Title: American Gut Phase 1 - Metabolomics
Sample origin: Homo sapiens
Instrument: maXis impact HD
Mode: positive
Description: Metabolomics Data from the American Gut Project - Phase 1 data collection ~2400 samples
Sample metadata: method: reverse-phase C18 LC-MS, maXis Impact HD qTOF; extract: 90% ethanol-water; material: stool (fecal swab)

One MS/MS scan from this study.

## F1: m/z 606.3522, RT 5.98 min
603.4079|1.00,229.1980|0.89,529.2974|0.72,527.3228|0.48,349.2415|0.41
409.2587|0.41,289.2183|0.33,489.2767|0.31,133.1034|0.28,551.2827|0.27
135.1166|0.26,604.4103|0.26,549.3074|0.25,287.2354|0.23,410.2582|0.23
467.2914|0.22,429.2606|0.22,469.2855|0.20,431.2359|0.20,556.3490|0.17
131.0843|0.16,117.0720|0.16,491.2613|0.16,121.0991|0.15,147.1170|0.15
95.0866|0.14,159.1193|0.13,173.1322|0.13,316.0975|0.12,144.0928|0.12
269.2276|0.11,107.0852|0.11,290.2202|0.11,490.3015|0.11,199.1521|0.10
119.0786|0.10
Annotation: Tentative composition C29H52NO12+. This scan alone may not settle the call.
